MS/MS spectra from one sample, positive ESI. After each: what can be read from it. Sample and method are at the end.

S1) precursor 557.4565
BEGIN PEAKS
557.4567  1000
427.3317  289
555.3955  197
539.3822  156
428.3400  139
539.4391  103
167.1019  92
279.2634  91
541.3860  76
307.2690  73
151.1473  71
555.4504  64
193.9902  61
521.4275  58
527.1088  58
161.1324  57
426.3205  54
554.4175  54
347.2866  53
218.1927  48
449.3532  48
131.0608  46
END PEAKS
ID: Best ion formula, uncertain: C36H61O4+. Eluted at 10.9 min.

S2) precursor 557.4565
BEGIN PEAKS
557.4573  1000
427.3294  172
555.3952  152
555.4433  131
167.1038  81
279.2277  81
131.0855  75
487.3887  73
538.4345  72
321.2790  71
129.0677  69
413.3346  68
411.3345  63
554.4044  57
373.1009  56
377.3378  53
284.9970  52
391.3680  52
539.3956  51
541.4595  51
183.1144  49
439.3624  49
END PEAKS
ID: Best ion formula, uncertain: C36H61O4+. A better scan would help confirm this. Eluted at 10.9 min.

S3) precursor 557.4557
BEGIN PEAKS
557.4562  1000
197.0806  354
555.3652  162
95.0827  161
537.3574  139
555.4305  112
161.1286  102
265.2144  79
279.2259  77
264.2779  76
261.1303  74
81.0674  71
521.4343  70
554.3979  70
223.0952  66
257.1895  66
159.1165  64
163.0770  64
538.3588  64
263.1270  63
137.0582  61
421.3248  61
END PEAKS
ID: Best ion formula, uncertain: C36H61O4+. Eluted at 11.0 min.

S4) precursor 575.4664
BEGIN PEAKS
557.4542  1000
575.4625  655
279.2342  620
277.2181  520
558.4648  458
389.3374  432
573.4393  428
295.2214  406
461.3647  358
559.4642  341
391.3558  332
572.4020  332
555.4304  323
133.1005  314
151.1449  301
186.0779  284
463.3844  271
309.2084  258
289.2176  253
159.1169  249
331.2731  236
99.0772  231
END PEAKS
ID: Best ion formula, uncertain: C36H63O5+. Eluted at 10.9 min.

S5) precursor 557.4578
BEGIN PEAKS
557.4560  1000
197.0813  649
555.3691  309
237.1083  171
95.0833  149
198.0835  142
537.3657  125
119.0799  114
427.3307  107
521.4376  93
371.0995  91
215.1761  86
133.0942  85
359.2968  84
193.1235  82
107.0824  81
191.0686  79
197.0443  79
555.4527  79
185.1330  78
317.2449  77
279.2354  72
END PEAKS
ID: Best ion formula, uncertain: C36H61O4+. A better scan would help confirm this. Eluted at 11.0 min.

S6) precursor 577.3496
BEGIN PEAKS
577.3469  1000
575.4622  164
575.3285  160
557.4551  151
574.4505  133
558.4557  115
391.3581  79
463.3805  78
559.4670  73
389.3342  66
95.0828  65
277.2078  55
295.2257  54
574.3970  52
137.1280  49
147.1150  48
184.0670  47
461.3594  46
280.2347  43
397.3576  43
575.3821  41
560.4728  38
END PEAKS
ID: Best ion formula, uncertain: C34H50NaO6+. Another ion of the same compound would help confirm this. Eluted at 10.9 min.

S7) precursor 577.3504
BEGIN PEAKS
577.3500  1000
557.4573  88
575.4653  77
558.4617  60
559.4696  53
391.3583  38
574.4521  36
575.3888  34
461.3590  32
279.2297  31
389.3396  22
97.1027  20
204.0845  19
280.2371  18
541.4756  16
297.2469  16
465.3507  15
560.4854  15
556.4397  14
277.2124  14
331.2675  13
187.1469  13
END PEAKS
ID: Best ion formula, uncertain: C34H50NaO6+. Another ion of the same compound would help confirm this. Eluted at 11.0 min.

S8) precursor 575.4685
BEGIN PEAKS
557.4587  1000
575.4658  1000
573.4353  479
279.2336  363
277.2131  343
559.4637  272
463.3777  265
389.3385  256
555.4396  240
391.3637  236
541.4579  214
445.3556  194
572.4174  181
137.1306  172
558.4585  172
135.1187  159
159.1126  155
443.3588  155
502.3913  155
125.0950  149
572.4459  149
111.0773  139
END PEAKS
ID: Best ion formula, uncertain: C36H63O5+. A better scan would help confirm this. Eluted at 10.9 min.

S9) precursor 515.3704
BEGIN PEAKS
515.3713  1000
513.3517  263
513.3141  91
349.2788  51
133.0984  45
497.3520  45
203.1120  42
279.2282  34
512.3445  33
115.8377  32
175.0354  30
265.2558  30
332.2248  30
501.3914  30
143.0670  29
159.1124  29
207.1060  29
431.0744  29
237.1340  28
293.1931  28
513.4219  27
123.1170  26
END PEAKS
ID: Best ion formula, uncertain: C30H52NaO5+. Eluted at 11.0 min.

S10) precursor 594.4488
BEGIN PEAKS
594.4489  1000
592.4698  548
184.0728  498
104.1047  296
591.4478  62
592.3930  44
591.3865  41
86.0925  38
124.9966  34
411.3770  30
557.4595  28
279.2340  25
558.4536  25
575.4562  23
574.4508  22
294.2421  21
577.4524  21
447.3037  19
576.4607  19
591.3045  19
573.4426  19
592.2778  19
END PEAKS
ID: Composition C31H65NO7P+; not identified further. Eluted at 10.9 min.

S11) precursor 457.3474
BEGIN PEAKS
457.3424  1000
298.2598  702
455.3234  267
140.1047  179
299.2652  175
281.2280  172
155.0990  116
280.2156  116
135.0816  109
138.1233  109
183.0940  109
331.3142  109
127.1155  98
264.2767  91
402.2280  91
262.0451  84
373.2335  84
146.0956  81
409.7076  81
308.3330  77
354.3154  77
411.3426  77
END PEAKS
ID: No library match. No formula scored well. Small ions: 146.0956 C10H12N+. Eluted at 10.9 min.

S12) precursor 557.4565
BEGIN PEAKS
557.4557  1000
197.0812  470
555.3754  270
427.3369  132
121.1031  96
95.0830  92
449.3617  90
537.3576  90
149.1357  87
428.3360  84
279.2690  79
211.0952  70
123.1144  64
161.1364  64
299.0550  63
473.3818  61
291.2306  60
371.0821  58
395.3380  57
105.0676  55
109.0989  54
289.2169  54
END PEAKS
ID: Best ion formula, uncertain: C36H61O4+. Eluted at 11.0 min.

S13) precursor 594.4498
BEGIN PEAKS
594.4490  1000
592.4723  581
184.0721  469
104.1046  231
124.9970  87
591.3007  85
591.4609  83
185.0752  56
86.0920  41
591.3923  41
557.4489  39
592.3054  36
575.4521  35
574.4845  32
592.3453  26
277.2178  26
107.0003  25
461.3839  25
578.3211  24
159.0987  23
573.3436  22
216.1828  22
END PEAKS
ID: Composition C31H65NO7P+; not identified further. A better scan would help confirm this. Eluted at 10.9 min.

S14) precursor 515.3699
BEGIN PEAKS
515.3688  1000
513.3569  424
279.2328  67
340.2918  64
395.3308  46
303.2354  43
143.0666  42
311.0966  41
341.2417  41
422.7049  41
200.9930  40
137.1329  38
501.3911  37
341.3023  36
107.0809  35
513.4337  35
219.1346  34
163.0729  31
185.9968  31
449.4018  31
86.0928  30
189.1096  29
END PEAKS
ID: Best ion formula, uncertain: C30H52NaO5+. A better scan would help confirm this. Eluted at 11.0 min.

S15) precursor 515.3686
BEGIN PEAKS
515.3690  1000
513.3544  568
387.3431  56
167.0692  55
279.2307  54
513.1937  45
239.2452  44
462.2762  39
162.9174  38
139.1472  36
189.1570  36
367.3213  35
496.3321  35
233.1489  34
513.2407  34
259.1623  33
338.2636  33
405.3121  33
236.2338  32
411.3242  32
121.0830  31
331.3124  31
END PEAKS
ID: Best ion formula, uncertain: C30H52NaO5+. A better scan would help confirm this. Eluted at 10.9 min.

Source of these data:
Organism or sample type: Mus musculus
Acquired on: maXis
Preparation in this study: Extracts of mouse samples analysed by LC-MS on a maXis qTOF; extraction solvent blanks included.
Model: MUP-uPA
Genotype: Iga knockout
Title: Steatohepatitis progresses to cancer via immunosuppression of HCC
